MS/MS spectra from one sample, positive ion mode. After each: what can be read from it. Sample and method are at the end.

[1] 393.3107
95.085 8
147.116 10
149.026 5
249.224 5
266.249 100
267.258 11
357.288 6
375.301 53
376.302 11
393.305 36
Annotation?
The ion is C23H41N2O3+. Observed at 325 s.

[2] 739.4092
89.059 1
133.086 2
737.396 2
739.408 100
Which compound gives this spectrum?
C33H64NaO16+; most likely C33H64O16 as [M+Na]+. No structure assigned. This ion alone may not settle the call. Observed at 279 s.
Fragment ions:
  89.059 = C4H9O2+
  133.086 = C6H13O3+
  739.408 = C33H64NaO16+ (precursor)

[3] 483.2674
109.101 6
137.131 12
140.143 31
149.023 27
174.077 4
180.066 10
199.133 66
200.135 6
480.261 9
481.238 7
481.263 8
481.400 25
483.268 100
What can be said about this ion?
Fragments with one fitting formula: 140.143 C9H18N+, 109.101 C8H13+. Candidate ion formulas, none certain: C28H39N2O3S+ 0.09. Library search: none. Observed at 302 s.

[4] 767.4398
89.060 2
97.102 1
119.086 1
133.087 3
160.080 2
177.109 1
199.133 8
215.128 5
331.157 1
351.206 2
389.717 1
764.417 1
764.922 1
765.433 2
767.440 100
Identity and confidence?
Fragments with one fitting formula: 119.086 C9H11+, 97.102 C7H13+, 89.060 C4H9O2+. Possible markers: 89.060 (polyethylene glycol unit). Formula: undetermined. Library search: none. Observed at 296 s.

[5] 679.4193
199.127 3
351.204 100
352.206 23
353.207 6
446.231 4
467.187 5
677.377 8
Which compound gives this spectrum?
Best ion formula, uncertain: C40H56N4NaO4+. Observed at 312 s.
Fragment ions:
  351.204 = C20H28N2NaO2+

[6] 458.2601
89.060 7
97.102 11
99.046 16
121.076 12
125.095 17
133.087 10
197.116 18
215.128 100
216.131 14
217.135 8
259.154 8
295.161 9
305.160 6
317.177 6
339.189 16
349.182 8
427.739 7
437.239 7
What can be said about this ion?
Fragments with one fitting formula: 121.076 C7H9N2+, 89.060 C4H9O2+. Formula: undetermined. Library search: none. Observed at 285 s.

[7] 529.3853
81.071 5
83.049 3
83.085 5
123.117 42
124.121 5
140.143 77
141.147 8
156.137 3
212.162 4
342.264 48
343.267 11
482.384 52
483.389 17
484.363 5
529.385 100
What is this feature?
Best ion formula, uncertain: C28H53N2O7+. Observed at 321 s.
Fragment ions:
  81.071 = C6H9+
  83.085 = C6H11+
  123.117 = C9H15+
  140.143 = C9H18N+
  156.137 = C9H18NO+
  342.264 = C19H36NO4+ (C9H17NO3 lost)
  484.363 = C27H50NO6+ (CH3NO lost)
  529.385 = C28H53N2O7+ (precursor)

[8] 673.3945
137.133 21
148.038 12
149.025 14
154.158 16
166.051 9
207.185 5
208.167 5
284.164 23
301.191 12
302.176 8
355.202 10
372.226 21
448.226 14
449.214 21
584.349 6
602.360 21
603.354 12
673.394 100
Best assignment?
Best ion formula, uncertain: C39H53N4O6+. Observed at 334 s.
Fragment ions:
  137.133 = C10H17+
  148.038 = C8H6NO2+
  154.158 = C10H20N+
  207.185 = C13H23N2+
  284.164 = C18H22NO2+
  301.191 = C18H25N2O2+
  302.176 = C18H24NO3+
  355.202 = C21H27N2O3+
  372.226 = C18H32N2O6+•
  603.354 = C35H47N4O5+ (C4H6O lost)

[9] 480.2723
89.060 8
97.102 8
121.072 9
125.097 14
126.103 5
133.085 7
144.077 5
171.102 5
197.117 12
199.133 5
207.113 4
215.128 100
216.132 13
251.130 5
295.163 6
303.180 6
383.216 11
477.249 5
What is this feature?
Fragments with one fitting formula: 171.102 C9H15O3+, 97.102 C7H13+, 89.060 C4H9O2+. Formula: undetermined. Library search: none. Observed at 287 s.

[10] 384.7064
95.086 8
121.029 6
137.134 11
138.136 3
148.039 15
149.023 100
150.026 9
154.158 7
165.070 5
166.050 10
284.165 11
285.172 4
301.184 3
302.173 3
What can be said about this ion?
Fragments with one fitting formula: 154.158 C10H20N+, 95.086 C7H11+. Formula: undetermined. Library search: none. Observed at 342 s.

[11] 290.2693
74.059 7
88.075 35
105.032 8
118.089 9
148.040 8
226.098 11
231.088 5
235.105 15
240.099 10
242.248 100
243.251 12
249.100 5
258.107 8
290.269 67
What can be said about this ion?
Best ion formula, uncertain: C16H36NO3+. Observed at 323 s.
Fragment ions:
  74.059 = C3H8NO+
  88.075 = C4H10NO+
  242.248 = C15H32NO+ (CH4O2 lost)
  290.269 = C16H36NO3+ (precursor)
Ranked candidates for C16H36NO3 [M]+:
  dodecyl-hydroxy-bis(2-hydroxyethyl)azanium, CCCCCCCCCCCC[N+](O)(CCO)CCO 0.43
  other 0.57

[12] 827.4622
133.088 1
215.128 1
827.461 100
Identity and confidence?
C37H72NaO18+; most likely C37H72O18 as [M+Na]+. No structure assigned. This ion alone may not settle the call. Observed at 282 s.
Fragment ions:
  215.128 = C11H19O4+
  827.461 = C37H72NaO18+ (precursor)

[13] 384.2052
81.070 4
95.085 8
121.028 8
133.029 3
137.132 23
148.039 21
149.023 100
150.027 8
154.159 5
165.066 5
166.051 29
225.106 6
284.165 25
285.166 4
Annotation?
Fragments with one fitting formula: 154.159 C10H20N+, 137.132 C10H17+, 95.085 C7H11+. Formula: undetermined. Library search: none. Observed at 339 s.

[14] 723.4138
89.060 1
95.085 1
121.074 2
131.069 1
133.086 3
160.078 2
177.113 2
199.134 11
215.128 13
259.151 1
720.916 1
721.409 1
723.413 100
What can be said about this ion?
Best ion formula, uncertain: C35H63O15+. A better scan would help confirm this. Observed at 294 s.
Fragment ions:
  89.060 = C4H9O2+
  95.085 = C7H11+
  133.086 = C6H13O3+
  177.113 = C8H17O4+
  199.134 = C11H19O3+
  215.128 = C11H19O4+

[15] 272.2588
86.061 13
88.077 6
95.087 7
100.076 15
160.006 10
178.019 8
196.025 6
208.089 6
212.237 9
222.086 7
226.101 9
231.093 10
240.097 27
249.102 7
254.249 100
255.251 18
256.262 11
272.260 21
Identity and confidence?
The ion is C16H34NO2+. Observed at 325 s.

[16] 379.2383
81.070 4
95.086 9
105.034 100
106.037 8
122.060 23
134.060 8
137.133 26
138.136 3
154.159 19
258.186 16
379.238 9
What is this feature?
Tentatively N-[(5-benzamido-1,3,3-trimethylcyclohexyl)methyl]benzamide, CC1(C)CC(NC(=O)c2ccccc2)CC(C)(CNC(=O)c2ccccc2)C1 (C24H30N2O2, [M+H]+). Likely class: Benzene and substituted derivatives. Observed at 341 s.
Fragment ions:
  95.086 = C7H11+
  105.034 = C7H5O+
  122.060 = C7H8NO+
  134.060 = C8H8NO+
  137.133 = C10H17+
  154.159 = C10H20N+
  258.186 = C17H24NO+ (C7H7NO lost)
  379.238 = C24H31N2O2+ (precursor)
Ranked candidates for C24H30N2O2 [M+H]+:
  N-[(5-benzamido-1,3,3-trimethylcyclohexyl)methyl]benzamide, CC1(C)CC(NC(=O)c2ccccc2)CC(C)(CNC(=O)c2ccccc2)C1 0.65
  N-[4-(2-benzamidopropan-2-yl)-1-methylcyclohexyl]benzamide, CC1(NC(=O)c2ccccc2)CCC(C(C)(C)NC(=O)c2ccccc2)CC1 0.04
  other 0.31

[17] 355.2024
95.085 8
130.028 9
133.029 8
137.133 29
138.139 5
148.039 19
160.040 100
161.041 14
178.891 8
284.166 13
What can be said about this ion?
Best ion formula, uncertain: C21H27N2O3+. A better scan would help confirm this. Observed at 335 s.

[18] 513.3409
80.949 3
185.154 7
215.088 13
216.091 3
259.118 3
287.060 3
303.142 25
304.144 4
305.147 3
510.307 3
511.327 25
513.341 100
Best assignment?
Best ion formula, uncertain: C26H50NaO8+. Observed at 357 s.

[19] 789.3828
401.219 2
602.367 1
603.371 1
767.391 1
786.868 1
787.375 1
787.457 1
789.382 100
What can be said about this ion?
Best ion formula, uncertain: C44H54N4NaO8+. This ion alone may not settle the call. Observed at 340 s.

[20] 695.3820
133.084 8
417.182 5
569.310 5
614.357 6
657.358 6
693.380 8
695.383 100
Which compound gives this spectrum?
Best ion formula, uncertain: C31H60NaO15+. This ion alone may not settle the call. Observed at 277 s.

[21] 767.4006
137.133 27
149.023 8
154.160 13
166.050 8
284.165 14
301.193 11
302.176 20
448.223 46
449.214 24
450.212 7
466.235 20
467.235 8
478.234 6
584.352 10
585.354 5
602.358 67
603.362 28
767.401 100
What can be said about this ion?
C44H55N4O8+; most likely C44H54N4O8 as [M+H]+. No structure assigned. Observed at 339 s.
Fragment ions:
  137.133 = C10H17+
  149.023 = C8H5O3+
  154.160 = C10H20N+
  166.050 = C8H8NO3+
  284.165 = C18H22NO2+
  448.223 = C26H30N3O4+
  449.214 = C22H31N3O7+•
  450.212 = C23H32NO8+
  478.234 = C27H32N3O5+
  584.352 = C41H46NO2+ (C3H9N3O6 lost)
  585.354 = C33H49N2O7+ (C11H6N2O lost)
  602.358 = C36H48N3O5+ (C8H7NO3 lost)
  767.401 = C44H55N4O8+ (precursor)

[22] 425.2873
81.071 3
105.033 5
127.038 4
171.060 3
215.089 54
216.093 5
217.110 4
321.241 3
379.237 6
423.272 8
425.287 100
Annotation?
C22H42NaO6+; most likely C22H42O6 as [M+Na]+. No structure assigned. Observed at 354 s.
Fragment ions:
  81.071 = C6H9+
  105.033 = C7H5O+
  127.038 = C6H7O3+
  215.089 = C8H16NaO5+
  321.241 = C20H33O3+ (C2H9NaO3 lost)
  425.287 = C22H42NaO6+ (precursor)

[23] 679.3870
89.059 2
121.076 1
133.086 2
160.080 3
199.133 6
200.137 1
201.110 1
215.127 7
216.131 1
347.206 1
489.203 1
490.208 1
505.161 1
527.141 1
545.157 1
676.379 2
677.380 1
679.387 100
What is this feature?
Fragments with one fitting formula: 133.086 C6H13O3+, 121.076 C7H9N2+. Possible markers: 133.086 (polyethylene glycol unit). Formula: undetermined. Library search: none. Observed at 291 s.

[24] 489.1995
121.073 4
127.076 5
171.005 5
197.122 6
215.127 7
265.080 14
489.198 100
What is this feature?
Best ion formula, uncertain: C26H30N2NaO6+. A better scan would help confirm this. Observed at 293 s.
Fragment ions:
  121.073 = C5H10N2Na+
  127.076 = C7H11O2+
  215.127 = C11H19O4+
  265.080 = C10H14N2NaO5+
  489.198 = C26H30N2NaO6+ (precursor)

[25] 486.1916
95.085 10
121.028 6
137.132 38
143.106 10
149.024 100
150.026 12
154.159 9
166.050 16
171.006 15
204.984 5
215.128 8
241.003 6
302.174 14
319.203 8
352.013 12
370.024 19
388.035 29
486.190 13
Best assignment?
Fragments with one fitting formula: 154.159 C10H20N+, 137.132 C10H17+, 95.085 C7H11+. Formula: undetermined. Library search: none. Observed at 292 s.

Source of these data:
Source given for the study: Marine Sediment
Instrument: impact
Sample: method: C18 RP-UHPLC, positive mode, Bruker maXis Impact; material: marine reef sediment; extract: 50% methanol
Project: SEED Sediment Samples Dec 2018
Tags: Marine Sediment, Reef, Soil
Repository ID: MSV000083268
